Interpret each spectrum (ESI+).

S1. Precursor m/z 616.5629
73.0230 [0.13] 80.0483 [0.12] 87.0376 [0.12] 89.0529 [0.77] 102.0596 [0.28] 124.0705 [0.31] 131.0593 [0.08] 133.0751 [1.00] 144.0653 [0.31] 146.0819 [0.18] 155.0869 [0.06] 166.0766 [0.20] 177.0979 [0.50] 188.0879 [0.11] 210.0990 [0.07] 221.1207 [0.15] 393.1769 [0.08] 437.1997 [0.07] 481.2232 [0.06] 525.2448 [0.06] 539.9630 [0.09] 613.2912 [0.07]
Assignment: By mass alone: 146.0819 C6H12NO3+, 144.0653 C6H10NO3+. It comes off at 185 s.

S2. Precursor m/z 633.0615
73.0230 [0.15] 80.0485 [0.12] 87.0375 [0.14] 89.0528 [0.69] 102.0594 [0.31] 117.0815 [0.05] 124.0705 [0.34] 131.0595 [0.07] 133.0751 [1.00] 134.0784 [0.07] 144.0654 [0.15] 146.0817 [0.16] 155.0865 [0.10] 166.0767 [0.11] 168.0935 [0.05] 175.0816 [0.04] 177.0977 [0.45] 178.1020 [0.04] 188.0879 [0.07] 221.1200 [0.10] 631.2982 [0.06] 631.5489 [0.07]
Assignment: By mass alone: 146.0817 C6H12NO3+, 144.0654 C6H10NO3+. It comes off at 186 s.

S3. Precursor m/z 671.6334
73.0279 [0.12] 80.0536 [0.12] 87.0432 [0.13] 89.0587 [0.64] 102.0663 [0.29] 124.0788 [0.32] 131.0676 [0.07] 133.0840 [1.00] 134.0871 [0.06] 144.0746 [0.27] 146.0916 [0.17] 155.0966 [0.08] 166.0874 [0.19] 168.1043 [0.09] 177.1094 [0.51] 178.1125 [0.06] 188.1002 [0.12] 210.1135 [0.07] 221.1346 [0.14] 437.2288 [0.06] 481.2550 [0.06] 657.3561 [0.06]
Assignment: By mass alone: 102.0663 C3H8N3O+, 73.0279 C3H5O2+. It comes off at 187 s.
